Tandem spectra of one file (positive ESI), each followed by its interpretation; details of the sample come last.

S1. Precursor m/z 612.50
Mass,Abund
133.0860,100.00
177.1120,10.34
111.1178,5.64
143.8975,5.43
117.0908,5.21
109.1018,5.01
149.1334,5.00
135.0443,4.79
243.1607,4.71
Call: Small ions: 133.0860 C6H13O3+, 117.0908 C6H13O2+, 109.1018 C8H13+. Possible markers: 133.0860 (polyethylene glycol unit). tR 7.2 min.

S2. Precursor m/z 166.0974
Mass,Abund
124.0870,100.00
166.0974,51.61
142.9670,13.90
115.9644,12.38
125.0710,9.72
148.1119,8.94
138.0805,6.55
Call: Small ions: 125.0710 C6H9N2O+, 124.0870 C6H10N3+. tR 7.2 min.

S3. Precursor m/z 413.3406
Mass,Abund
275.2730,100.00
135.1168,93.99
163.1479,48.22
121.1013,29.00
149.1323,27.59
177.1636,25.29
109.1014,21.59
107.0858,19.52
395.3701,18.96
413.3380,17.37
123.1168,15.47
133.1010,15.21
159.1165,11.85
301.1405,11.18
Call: Small ions: 163.1479 C12H19+, 159.1165 C12H15+, 149.1323 C11H17+, 135.1168 C10H15+, 133.1010 C10H13+, 123.1168 C9H15+, 121.1013 C9H13+, 109.1014 C8H13+, 107.0858 C8H11+. tR 7.2 min.

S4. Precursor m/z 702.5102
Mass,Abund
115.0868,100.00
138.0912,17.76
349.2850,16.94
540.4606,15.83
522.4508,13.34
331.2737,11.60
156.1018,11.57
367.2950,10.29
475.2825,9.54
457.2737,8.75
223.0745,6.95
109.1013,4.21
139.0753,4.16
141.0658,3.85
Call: Small ions: 156.1018 C8H14NO2+, 138.0912 C8H12NO+, 115.0868 C5H11N2O+. tR 7.2 min.

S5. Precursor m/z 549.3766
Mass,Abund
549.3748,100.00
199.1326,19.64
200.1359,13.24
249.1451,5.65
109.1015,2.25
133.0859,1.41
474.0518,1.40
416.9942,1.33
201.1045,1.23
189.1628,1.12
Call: Small ions: 133.0859 C6H13O3+, 109.1015 C8H13+. tR 7.2 min.

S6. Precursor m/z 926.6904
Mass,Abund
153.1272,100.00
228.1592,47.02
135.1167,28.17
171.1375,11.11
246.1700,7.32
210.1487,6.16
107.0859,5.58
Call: Small ions: 153.1272 C10H17O+, 135.1167 C10H15+, 107.0859 C8H11+. tR 7.2 min.

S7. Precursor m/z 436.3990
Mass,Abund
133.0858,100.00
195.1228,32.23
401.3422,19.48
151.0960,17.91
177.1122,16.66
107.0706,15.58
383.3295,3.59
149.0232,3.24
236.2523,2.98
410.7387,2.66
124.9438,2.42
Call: Small ions: 133.0858 C6H13O3+, 107.0706 C4H11O3+. Possible markers: 133.0858 (polyethylene glycol unit). tR 7.3 min.

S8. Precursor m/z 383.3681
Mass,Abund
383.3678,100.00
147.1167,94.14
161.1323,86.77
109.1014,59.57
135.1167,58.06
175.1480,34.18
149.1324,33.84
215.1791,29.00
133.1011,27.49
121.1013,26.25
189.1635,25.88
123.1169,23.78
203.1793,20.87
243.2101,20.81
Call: Small ions: 161.1323 C12H17+, 149.1324 C11H17+, 147.1167 C11H15+, 135.1167 C10H15+, 133.1011 C10H13+, 123.1169 C9H15+, 121.1013 C9H13+, 109.1014 C8H13+. tR 7.3 min.

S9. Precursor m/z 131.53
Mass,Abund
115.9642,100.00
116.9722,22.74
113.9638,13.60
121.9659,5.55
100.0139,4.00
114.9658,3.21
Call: Likely inorganic or metal-containing ion. tR 7.3 min.

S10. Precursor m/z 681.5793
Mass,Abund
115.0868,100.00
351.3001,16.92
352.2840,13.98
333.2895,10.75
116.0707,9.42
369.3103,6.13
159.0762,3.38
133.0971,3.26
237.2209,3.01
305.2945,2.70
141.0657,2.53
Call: Small ions: 116.0707 C5H10NO2+, 115.0868 C5H11N2O+. tR 7.3 min.

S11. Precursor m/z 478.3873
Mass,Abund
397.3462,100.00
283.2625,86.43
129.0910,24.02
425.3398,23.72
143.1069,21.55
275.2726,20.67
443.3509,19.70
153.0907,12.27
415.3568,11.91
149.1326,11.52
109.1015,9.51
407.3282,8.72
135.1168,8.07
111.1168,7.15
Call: Small ions: 149.1326 C11H17+, 143.1069 C8H15O2+, 135.1168 C10H15+, 129.0910 C7H13O2+, 111.1168 C8H15+, 109.1015 C8H13+. tR 7.3 min.

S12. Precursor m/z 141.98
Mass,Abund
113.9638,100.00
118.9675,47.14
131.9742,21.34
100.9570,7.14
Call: Likely inorganic or metal-containing ion. tR 7.4 min.

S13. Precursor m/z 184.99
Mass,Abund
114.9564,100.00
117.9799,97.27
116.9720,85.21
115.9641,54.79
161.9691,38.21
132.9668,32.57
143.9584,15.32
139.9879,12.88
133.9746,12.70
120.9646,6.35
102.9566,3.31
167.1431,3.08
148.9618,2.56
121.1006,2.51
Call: Likely inorganic or metal-containing ion. tR 7.4 min.

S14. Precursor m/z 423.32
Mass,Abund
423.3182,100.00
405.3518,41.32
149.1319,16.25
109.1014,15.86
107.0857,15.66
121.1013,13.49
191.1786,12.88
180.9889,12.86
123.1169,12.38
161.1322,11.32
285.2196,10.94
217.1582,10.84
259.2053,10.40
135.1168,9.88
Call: Small ions: 161.1322 C12H17+, 149.1319 C11H17+, 135.1168 C10H15+, 123.1169 C9H15+, 121.1013 C9H13+, 109.1014 C8H13+, 107.0857 C8H11+. tR 7.4 min.

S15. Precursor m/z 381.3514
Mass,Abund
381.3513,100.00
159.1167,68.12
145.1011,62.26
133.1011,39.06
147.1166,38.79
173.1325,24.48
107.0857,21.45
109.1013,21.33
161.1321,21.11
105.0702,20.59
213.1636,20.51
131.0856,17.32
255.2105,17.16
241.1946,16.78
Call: Small ions: 173.1325 C13H17+, 161.1321 C12H17+, 159.1167 C12H15+, 147.1166 C11H15+, 145.1011 C11H13+, 133.1011 C10H13+, 131.0856 C10H11+, 109.1013 C8H13+, 107.0857 C8H11+, 105.0702 C8H9+. tR 7.4 min.

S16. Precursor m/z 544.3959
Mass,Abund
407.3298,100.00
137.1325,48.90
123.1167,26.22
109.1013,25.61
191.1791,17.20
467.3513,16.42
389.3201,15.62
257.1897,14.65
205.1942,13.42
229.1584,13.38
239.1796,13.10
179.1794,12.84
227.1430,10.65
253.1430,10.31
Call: Small ions: 137.1325 C10H17+, 123.1167 C9H15+, 109.1013 C8H13+. tR 7.4 min.

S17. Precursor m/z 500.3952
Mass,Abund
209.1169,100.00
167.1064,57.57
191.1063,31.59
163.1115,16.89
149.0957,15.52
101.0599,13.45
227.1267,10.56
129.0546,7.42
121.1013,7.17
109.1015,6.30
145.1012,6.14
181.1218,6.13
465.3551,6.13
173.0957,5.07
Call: Small ions: 163.1115 C11H15O+, 145.1012 C11H13+, 129.0546 C6H9O3+, 121.1013 C9H13+, 109.1015 C8H13+, 101.0599 C5H9O2+. tR 7.4 min.

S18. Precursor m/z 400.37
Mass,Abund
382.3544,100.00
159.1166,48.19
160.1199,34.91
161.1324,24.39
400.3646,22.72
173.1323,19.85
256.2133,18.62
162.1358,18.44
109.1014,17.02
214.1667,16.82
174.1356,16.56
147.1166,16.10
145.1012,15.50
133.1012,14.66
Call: Small ions: 173.1323 C13H17+, 161.1324 C12H17+, 159.1166 C12H15+, 147.1166 C11H15+, 145.1012 C11H13+, 133.1012 C10H13+, 109.1014 C8H13+. tR 7.4 min.

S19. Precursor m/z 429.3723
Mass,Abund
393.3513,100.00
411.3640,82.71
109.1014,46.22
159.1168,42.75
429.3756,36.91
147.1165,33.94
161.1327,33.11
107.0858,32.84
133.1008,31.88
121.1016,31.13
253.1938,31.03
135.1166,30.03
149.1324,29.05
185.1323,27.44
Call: Small ions: 161.1327 C12H17+, 159.1168 C12H15+, 149.1324 C11H17+, 147.1165 C11H15+, 135.1166 C10H15+, 133.1008 C10H13+, 121.1016 C9H13+, 109.1014 C8H13+, 107.0858 C8H11+. tR 7.4 min.

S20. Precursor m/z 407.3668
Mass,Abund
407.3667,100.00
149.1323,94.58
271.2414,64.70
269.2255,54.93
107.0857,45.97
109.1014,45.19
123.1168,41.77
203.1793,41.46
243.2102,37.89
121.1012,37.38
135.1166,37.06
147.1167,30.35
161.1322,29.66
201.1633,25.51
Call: Small ions: 161.1322 C12H17+, 149.1323 C11H17+, 147.1167 C11H15+, 135.1166 C10H15+, 123.1168 C9H15+, 121.1012 C9H13+, 109.1014 C8H13+, 107.0857 C8H11+. tR 7.4 min.

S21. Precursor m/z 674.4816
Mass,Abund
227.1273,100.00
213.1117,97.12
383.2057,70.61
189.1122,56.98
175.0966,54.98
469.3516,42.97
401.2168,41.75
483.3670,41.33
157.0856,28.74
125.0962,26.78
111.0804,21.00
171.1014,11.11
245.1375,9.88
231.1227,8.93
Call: Small ions: 171.1014 C9H15O3+, 157.0856 C8H13O3+, 125.0962 C8H13O+, 111.0804 C7H11O+. tR 7.4 min.

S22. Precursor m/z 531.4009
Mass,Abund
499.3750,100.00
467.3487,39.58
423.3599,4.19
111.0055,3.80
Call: No annotation. tR 7.5 min.

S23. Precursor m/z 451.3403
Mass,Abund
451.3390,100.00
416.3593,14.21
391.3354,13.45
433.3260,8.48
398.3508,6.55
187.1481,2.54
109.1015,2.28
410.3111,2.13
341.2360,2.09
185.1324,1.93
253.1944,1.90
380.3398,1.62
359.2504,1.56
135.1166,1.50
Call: Small ions: 135.1166 C10H15+, 109.1015 C8H13+. tR 7.5 min.

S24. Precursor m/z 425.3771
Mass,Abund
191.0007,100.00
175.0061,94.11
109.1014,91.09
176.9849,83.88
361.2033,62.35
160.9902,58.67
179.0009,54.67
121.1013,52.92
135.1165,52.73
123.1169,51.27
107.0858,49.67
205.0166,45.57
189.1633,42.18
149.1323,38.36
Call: Small ions: 149.1323 C11H17+, 135.1165 C10H15+, 123.1169 C9H15+, 121.1013 C9H13+, 109.1014 C8H13+, 107.0858 C8H11+. tR 7.5 min.

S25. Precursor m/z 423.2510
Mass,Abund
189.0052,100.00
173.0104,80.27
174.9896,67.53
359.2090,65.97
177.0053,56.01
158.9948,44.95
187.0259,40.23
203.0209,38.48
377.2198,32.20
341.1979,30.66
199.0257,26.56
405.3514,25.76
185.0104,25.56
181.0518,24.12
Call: Unassigned. tR 7.5 min.

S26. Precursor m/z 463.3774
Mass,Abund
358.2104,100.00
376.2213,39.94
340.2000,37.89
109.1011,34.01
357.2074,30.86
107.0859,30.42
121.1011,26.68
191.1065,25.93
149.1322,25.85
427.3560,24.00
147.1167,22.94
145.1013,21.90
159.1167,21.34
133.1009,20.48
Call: Small ions: 159.1167 C12H15+, 149.1322 C11H17+, 147.1167 C11H15+, 145.1013 C11H13+, 133.1009 C10H13+, 121.1011 C9H13+, 109.1011 C8H13+, 107.0859 C8H11+. tR 7.5 min.

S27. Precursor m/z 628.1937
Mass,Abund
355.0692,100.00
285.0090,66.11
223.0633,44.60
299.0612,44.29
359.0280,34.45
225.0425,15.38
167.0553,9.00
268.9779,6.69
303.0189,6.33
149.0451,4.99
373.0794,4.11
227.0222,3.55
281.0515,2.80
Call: Likely siloxane background ion. tR 7.5 min.

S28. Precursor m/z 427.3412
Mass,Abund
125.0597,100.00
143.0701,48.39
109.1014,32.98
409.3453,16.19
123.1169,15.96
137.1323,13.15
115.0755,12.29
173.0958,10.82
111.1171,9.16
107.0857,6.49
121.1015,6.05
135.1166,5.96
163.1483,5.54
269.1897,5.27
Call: Small ions: 163.1483 C12H19+, 143.0701 C7H11O3+, 137.1323 C10H17+, 135.1166 C10H15+, 125.0597 C7H9O2+, 123.1169 C9H15+, 121.1015 C9H13+, 115.0755 C6H11O2+, 111.1171 C8H15+, 109.1014 C8H13+, 107.0857 C8H11+. tR 7.5 min.

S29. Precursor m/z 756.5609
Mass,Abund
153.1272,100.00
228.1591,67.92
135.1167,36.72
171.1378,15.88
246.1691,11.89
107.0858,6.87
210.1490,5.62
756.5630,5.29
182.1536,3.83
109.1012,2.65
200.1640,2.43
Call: Small ions: 171.1378 C10H19O2+, 153.1272 C10H17O+, 135.1167 C10H15+, 107.0858 C8H11+. tR 7.5 min.

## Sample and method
The study covers: Homo sapiens, Felis catus
MS platform: qExactive
Extract: 70% methanol swab extract
Method: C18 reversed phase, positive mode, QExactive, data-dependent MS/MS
Study: Fermentation Festival Samples GNPS
Accession: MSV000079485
